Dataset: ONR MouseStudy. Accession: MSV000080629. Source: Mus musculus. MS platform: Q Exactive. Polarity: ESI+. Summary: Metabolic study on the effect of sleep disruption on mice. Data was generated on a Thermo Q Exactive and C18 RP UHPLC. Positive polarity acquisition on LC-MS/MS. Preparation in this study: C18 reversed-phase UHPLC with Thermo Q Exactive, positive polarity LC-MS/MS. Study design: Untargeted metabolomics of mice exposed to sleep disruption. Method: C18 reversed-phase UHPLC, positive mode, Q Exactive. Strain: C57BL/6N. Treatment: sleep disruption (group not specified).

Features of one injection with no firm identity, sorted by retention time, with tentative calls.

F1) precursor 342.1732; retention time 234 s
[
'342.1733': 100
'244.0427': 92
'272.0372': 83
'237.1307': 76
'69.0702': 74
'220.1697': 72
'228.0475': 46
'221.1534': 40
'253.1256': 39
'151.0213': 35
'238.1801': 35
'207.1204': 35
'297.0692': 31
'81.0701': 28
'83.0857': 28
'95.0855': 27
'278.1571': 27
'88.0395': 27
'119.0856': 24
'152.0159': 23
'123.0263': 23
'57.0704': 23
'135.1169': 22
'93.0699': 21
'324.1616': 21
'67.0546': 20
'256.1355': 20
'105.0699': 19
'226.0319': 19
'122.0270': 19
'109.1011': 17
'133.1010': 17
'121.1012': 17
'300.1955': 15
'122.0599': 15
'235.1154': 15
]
Precursor loses H2O to 324.1616, CH2O2 + H2O to 278.1571. Fragments with one fitting formula: 135.1169 C10H15+, 133.1010 C10H13+, 121.1012 C9H13+, 119.0856 C9H11+, 109.1011 C8H13+, 105.0699 C8H9+, 95.0855 C7H11+, 93.0699 C7H9+, 88.0395 C3H6NO2+, 83.0857 C6H11+, 81.0701 C6H9+, 69.0702 C5H9+, 67.0546 C5H7+, 57.0704 C4H9+.

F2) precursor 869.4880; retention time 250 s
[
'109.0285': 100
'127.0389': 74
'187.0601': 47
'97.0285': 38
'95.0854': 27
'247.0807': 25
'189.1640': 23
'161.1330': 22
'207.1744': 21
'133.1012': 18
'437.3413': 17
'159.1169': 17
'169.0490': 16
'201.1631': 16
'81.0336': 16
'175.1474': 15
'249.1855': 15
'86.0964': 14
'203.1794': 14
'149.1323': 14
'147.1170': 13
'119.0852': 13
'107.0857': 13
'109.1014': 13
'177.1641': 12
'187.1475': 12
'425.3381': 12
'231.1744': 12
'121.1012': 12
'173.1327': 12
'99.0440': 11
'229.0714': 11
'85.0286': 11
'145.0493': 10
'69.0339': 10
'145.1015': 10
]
Fragments with one fitting formula: 173.1327 C13H17+, 161.1330 C12H17+, 159.1169 C12H15+, 149.1323 C11H17+, 147.1170 C11H15+, 145.1015 C11H13+, 133.1012 C10H13+, 121.1012 C9H13+, 119.0852 C9H11+, 109.1014 C8H13+, 107.0857 C8H11+, 95.0854 C7H11+, 86.0964 C5H12N+, 85.0286 C4H5O2+, 69.0339 C4H5O+.

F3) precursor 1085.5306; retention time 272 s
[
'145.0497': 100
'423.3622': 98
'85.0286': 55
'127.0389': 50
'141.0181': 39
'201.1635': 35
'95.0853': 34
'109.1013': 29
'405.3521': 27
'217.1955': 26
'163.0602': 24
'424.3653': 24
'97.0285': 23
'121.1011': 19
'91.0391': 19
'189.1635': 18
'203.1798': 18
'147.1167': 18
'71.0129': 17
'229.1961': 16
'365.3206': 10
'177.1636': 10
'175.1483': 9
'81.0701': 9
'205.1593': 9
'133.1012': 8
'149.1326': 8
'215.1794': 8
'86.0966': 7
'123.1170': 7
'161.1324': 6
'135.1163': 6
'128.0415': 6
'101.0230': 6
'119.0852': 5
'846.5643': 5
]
Fragments with one fitting formula: 161.1324 C12H17+, 149.1326 C11H17+, 147.1167 C11H15+, 135.1163 C10H15+, 133.1012 C10H13+, 123.1170 C9H15+, 121.1011 C9H13+, 119.0852 C9H11+, 109.1013 C8H13+, 101.0230 C4H5O3+, 95.0853 C7H11+, 91.0391 C3H7O3+, 86.0966 C5H12N+, 85.0286 C4H5O2+, 81.0701 C6H9+, 71.0129 C3H3O2+.

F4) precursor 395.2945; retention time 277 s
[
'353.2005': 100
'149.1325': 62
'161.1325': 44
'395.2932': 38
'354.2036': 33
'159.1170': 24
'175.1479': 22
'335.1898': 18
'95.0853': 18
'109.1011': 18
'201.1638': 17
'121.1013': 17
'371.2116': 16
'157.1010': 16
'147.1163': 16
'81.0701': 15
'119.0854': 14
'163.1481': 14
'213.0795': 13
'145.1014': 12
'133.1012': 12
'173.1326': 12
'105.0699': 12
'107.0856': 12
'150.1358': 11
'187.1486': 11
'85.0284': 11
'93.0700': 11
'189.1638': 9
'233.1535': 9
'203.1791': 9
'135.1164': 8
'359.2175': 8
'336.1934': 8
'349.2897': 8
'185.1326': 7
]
Ion formula C27H39O2+; adduct and structure open. (p = 0.99).
Annotated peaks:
- m/z 81.0701 C6H9+
- m/z 85.0284 C4H5O2+
- m/z 93.0700 C7H9+
- m/z 95.0853 C7H11+
- m/z 105.0699 C8H9+
- m/z 107.0856 C8H11+
- m/z 109.1011 C8H13+
- m/z 119.0854 C9H11+
- m/z 121.1013 C9H13+
- m/z 133.1012 C10H13+
- m/z 135.1164 C10H15+
- m/z 145.1014 C11H13+
- m/z 147.1163 C11H15+
- m/z 149.1325 C11H17+
- m/z 157.1010 C12H13+
- m/z 159.1170 C12H15+
- m/z 161.1325 C12H17+
- m/z 163.1481 C12H19+
- m/z 173.1326 C13H17+
- m/z 175.1479 C13H19+
- m/z 185.1326 C14H17+
- m/z 187.1486 C14H19+
- m/z 189.1638 C14H21+
- m/z 201.1638 C15H21+ loss of C12H18O2
- m/z 203.1791 C15H23+ loss of C12H16O2
- m/z 233.1535 C15H21O2+ loss of C12H18
- m/z 349.2897 C26H37+ loss of CH2O2
- m/z 395.2932 C27H39O2+ (precursor)

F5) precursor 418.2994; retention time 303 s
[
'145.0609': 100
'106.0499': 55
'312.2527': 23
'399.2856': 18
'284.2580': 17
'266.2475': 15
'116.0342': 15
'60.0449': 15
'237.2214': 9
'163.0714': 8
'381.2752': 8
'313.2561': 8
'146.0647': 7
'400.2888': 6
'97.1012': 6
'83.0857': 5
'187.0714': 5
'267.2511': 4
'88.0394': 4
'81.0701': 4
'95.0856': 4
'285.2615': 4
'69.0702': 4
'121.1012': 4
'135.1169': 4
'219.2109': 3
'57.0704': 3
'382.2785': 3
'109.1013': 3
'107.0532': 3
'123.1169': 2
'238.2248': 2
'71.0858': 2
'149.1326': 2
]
Ion formula probably C21H41N2O6+. What was isolated is the M+1 isotope of that ion. (p = 0.64)
